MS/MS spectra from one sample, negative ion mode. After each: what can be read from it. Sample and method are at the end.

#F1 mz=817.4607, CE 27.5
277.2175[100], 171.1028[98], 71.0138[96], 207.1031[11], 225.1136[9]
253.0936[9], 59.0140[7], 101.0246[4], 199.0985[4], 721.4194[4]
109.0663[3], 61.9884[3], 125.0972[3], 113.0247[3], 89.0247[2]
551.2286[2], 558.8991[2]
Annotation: Small ions: 171.1028 C9H15O3-, 71.0138 C3H3O2-, 59.0140 C2H3O2-. No confident formula. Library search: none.

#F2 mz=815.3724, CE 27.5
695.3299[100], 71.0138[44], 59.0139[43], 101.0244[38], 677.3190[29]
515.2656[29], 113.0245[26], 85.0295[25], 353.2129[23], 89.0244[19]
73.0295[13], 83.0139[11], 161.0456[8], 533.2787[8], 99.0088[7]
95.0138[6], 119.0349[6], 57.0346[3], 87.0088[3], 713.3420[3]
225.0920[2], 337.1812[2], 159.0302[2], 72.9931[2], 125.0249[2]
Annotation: Small ions: 113.0245 C5H5O3-, 101.0244 C4H5O3-, 85.0295 C4H5O2-, 71.0138 C3H3O2-, 59.0139 C2H3O2-. No confident formula. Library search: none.

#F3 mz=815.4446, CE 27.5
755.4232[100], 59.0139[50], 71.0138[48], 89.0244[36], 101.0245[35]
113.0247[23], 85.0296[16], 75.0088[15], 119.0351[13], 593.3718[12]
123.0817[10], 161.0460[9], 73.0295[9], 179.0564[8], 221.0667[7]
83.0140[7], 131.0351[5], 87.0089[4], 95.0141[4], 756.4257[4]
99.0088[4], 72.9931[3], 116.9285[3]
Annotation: Precursor loses C2H4O2 to 755.4232. C41H67O16-; most likely C39H64O14 as [M+CH3COO]-. No structure assigned. Confidence 0.80.

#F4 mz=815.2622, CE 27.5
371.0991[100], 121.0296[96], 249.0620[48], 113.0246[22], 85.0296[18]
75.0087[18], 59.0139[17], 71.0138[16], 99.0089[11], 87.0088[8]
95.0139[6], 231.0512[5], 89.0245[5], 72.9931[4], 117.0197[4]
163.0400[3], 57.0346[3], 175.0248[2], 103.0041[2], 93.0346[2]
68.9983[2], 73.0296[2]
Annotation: Best ion formula, uncertain: C36H47O21-. Confidence 0.54.

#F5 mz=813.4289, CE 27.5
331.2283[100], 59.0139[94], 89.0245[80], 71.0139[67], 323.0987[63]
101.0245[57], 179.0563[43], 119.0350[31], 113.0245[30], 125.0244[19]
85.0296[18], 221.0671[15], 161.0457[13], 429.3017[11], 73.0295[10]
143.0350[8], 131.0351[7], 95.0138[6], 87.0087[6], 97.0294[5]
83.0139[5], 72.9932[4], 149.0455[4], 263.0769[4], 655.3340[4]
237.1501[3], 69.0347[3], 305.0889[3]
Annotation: Fragments: 331.2283 C21H31O3-, 89.0245 C3H5O3-, 71.0139 C3H3O2-, 59.0139 C2H3O2-. Best ion formula, uncertain: C41H65O16-. Confidence 0.68.

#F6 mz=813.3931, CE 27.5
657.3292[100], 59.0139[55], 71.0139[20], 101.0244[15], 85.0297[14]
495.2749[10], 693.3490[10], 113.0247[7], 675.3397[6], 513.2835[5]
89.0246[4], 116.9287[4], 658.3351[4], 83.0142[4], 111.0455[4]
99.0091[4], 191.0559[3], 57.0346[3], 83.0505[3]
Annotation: Best ion formula, uncertain: C40H61O17-. Confidence 0.59.

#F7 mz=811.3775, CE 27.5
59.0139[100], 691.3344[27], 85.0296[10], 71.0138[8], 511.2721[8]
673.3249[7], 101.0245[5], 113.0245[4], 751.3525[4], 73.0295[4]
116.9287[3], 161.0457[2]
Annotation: Fragments: 691.3344 C36H51O13-, 673.3249 C36H49O12-, 511.2721 C30H39O7-, 85.0296 C4H5O2-, 71.0138 C3H3O2-, 59.0139 C2H3O2-. Best ion formula, uncertain: C40H59O17-. Confidence 0.80.

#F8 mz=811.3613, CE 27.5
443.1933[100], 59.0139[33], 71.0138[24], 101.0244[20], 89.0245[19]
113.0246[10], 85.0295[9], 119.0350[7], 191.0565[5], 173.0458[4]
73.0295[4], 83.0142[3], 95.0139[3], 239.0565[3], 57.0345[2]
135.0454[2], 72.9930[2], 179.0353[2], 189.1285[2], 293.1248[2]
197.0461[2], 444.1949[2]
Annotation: Small ions: 113.0246 C5H5O3-, 101.0244 C4H5O3-, 89.0245 C3H5O3-, 71.0138 C3H3O2-, 59.0139 C2H3O2-. No confident formula. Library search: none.

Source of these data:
Source given for the study: Crataegus pinnatifida
Acquired on: Q Exactive
Dataset: Reference metabolome of Crataegus pinnatifida, several tissues, redundant spectra removed
